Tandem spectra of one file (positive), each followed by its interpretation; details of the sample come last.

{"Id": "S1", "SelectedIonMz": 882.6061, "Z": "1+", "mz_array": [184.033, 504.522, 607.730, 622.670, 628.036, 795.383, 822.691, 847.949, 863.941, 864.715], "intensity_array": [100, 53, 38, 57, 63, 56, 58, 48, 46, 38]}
Tentative composition C45H89NO13P+. Another ion of the same compound would help confirm this. Much of the strong signal is not assigned to this ion. Observed at 52.5 min.

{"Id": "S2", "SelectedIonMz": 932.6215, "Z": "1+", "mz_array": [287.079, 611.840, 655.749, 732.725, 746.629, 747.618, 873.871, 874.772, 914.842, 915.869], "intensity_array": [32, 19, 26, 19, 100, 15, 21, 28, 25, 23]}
Tentative composition C49H91NO13P+. Much of the strong signal is not assigned to this ion. Observed at 52.6 min.

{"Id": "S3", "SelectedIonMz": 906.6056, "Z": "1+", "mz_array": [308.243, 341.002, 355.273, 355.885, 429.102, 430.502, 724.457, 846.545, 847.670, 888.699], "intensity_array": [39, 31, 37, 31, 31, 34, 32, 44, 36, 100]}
Tentative composition C47H89NO13P+. Observed at 52.6 min.

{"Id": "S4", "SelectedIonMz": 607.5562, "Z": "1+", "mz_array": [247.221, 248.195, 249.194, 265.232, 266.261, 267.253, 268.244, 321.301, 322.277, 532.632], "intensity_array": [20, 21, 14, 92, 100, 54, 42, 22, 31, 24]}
Tentative composition C39H73O4+. What was isolated is the M+2 isotope of that ion. Observed at 52.7 min.

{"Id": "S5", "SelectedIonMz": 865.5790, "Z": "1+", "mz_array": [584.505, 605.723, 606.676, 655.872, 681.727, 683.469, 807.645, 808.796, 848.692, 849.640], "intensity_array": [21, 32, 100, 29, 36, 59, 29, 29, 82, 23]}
Tentative composition C45H86O13P+. Another ion of the same compound would help confirm this. Much of the strong signal is not assigned to this ion. Observed at 52.7 min.

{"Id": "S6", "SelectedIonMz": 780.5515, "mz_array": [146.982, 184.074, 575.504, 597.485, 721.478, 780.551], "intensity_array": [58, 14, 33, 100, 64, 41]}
Ion C42H80NNaO8P+, likely [M+Na]+ of C42H80NO8P; structure open. Class: Glycerophospholipids. Observed at 53.0 min.
Peak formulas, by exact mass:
780.551 C42H80NNaO8P+ (precursor)
721.478 C39H71NaO8P+ (C3H9N lost)
575.504 C37H67O4+
146.982 C2H5NaO4P+

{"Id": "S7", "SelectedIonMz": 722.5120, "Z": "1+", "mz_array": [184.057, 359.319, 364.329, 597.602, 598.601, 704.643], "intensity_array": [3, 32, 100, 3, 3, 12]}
Ion formula C41H73NO7P+; adduct and structure open. This scan alone may not settle the call. Observed at 53.1 min.

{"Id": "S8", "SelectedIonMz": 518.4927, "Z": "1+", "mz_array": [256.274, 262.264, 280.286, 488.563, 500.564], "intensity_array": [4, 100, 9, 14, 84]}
Ion formula C34H64NO2+; adduct and structure open. This scan alone may not settle the call. Observed at 53.2 min.

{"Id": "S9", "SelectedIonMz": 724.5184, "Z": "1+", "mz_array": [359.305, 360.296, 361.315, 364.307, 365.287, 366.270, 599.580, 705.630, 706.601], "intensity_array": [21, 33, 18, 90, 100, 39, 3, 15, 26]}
Tentative composition C41H73NO7P+. What was isolated is the M+2 isotope of that ion. Observed at 53.2 min.

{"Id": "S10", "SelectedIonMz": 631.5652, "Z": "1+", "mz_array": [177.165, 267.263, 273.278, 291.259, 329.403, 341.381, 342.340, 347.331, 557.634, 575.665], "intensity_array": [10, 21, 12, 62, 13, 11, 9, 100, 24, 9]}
Tentative composition C41H75O4+. Observed at 53.3 min.

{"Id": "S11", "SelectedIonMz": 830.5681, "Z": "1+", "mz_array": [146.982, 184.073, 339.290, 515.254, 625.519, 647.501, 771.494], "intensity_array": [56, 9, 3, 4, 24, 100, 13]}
Ion C46H82NNaO8P+, likely [M+Na]+ of C46H82NO8P; structure open. Class: Glycerophospholipids. Observed at 53.3 min.
Peak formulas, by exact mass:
771.494 C43H73NaO8P+ (C3H9N lost)
146.982 C2H5NaO4P+

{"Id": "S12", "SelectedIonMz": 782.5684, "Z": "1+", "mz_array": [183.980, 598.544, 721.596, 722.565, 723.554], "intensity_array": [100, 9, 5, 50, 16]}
Tentative composition C44H81NO8P+. Observed at 53.3 min.
Peak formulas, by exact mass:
723.554 C42H78NO6P+•

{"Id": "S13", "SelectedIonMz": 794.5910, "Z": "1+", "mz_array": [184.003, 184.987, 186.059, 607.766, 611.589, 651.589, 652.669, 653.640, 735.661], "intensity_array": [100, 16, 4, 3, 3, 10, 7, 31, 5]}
Tentative composition C42H85NO10P+. This scan alone may not settle the call. Observed at 53.3 min.
Peak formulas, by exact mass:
184.987 C6H4NO4P+•

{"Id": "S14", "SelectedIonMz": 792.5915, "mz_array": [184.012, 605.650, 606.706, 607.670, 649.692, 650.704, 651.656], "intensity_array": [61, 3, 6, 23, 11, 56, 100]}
Tentative composition C46H83NO7P+. This scan alone may not settle the call. Much of the strong signal is not assigned to this ion. Observed at 53.3 min.

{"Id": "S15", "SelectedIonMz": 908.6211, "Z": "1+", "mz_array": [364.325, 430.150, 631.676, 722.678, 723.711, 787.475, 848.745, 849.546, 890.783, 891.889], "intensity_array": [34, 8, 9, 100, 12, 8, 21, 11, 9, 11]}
Ion C47H91NO13P+, likely [M+NH4]+ of C47H87O13P; structure open. This scan alone may not settle the call. Observed at 53.4 min.
Peak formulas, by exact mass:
849.546 C44H82O13P+ (C3H9N lost)
631.676 C44H87O+

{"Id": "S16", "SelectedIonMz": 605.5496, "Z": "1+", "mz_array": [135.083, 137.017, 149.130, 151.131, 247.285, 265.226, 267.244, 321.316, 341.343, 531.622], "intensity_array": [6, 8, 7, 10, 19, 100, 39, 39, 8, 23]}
Tentative composition C39H73O4+. Observed at 53.4 min.

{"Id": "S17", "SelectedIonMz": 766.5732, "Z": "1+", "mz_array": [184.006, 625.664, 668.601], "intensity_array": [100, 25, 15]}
Tentative composition C44H81NO7P+. This scan alone may not settle the call. Observed at 53.4 min.

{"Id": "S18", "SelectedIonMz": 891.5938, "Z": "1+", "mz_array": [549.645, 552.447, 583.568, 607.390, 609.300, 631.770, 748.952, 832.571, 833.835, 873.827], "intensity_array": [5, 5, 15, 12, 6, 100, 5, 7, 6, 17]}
Tentative composition C47H88O13P+. This scan alone may not settle the call. Much of the strong signal is not assigned to this ion. Observed at 53.5 min.

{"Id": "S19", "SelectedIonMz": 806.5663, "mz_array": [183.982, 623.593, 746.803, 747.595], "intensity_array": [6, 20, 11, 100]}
Tentative composition C46H81NO8P+. This scan alone may not settle the call. Observed at 53.7 min.

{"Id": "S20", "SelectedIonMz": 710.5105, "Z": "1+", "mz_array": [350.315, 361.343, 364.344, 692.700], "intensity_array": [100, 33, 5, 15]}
Ion formula C40H73NO7P+; adduct and structure open. This scan alone may not settle the call. Observed at 53.8 min.

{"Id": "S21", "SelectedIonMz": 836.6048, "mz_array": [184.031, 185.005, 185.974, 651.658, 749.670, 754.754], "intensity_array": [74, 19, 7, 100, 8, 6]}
Tentative composition C48H85NO8P+. What was isolated is the M+2 isotope of that ion. Observed at 53.9 min.

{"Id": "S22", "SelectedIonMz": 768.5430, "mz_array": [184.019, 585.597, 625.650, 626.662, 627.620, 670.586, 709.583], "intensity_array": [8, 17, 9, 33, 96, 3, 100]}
Ion formula C43H77NO8P+; adduct and structure open. What was isolated is the M+2 isotope of that ion. Observed at 53.9 min.

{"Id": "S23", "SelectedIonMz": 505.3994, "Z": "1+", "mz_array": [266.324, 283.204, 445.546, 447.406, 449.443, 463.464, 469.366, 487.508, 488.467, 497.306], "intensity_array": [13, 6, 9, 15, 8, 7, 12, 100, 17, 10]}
Tentative composition C30H53N2O4+. This scan alone may not settle the call. Observed at 53.9 min.

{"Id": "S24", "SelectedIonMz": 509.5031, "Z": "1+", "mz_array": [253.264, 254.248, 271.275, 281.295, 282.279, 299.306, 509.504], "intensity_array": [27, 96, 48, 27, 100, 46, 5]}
[M+H]+ of C32H64N2O2; probably N-[2-(tetradecanoylamino)ethyl]hexadecanamide, CCCCCCCCCCCCCCCC(=O)NCCNC(=O)CCCCCCCCCCCCC or a near isomer. Observed at 54.1 min.
Peak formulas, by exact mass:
509.504 C32H65N2O2+ (precursor)
299.306 C18H39N2O+
282.279 C18H36NO+
281.295 C18H37N2+
271.275 C16H35N2O+
254.248 C16H32NO+
253.264 C16H33N2+
Ranked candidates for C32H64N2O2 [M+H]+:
N-[2-(tetradecanoylamino)ethyl]hexadecanamide, CCCCCCCCCCCCCCCC(=O)NCCNC(=O)CCCCCCCCCCCCC: 79%
none of these: 21%

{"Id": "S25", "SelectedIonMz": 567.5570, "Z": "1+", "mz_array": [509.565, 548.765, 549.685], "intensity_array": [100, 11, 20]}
Likely inorganic or metal-containing ion. Observed at 54.2 min.

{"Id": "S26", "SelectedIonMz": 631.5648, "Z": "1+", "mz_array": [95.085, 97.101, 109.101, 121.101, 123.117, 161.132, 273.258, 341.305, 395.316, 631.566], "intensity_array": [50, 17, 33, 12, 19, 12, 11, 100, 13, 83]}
Ion C41H75O4+, likely [M+H-H2O]+ of C41H76O5; structure open. Class: Glycerolipids. Observed at 54.2 min.
Peak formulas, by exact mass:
631.566 C41H75O4+ (precursor)
395.316 C24H43O4+
341.305 C21H41O3+
273.258 C20H33+
161.132 C12H17+
123.117 C9H15+
121.101 C9H13+
109.101 C8H13+
97.101 C7H13+
95.085 C7H11+

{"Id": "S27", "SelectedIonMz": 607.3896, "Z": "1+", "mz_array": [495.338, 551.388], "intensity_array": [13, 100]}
Tentative composition C38H56O4P+. This scan alone may not settle the call. Much of the strong signal is not assigned to this ion. Observed at 54.3 min.

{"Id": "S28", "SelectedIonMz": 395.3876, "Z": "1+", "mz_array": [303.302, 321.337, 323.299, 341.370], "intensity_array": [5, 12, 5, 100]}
Tentative composition C26H51O2+. This scan alone may not settle the call. Much of the strong signal is not assigned to this ion. Observed at 54.4 min.

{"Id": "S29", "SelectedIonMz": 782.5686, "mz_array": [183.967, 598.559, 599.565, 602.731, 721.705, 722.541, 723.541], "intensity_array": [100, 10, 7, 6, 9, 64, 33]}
Tentative composition C44H81NO8P+. This scan alone may not settle the call. Much of the strong signal is not assigned to this ion. Observed at 54.4 min.

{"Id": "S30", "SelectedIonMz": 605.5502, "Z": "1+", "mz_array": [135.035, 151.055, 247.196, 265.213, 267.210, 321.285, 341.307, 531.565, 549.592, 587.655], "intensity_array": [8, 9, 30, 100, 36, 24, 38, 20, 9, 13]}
Ion formula C39H73O4+; adduct and structure open. This scan alone may not settle the call. Observed at 54.4 min.

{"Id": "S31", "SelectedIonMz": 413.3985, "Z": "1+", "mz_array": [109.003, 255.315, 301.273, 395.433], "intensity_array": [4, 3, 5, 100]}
Tentative composition C26H53O3+. This scan alone may not settle the call. Much of the strong signal is not assigned to this ion. Observed at 54.5 min.

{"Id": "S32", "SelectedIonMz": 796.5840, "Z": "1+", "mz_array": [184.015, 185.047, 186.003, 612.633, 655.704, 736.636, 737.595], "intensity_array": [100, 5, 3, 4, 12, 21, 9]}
Tentative composition C45H83NO8P+. Class: Glycerophospholipids. This scan alone may not settle the call. Observed at 54.8 min.

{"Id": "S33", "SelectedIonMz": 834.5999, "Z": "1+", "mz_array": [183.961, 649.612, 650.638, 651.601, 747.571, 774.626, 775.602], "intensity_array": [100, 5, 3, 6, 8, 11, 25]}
Tentative composition C48H85NO8P+. This scan alone may not settle the call. Much of the strong signal is not assigned to this ion. Observed at 54.9 min.

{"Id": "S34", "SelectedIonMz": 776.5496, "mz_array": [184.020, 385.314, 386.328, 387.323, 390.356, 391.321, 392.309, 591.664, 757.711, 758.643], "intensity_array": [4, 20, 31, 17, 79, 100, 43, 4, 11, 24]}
Tentative composition C45H77NO7P+. What was isolated is the M+2 isotope of that ion. Observed at 55.0 min.

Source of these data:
Organism or sample type: Homo sapiens
Mass spectrometer: LTQ Orbitrap Velos
Study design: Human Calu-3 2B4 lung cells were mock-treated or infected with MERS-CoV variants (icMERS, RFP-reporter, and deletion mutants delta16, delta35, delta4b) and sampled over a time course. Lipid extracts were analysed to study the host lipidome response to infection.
Treatment: icMERS-CoV infection
Time: 12 hours
Material: Calu-3 2B4 cells
Method: lipidomics, positive mode
Project: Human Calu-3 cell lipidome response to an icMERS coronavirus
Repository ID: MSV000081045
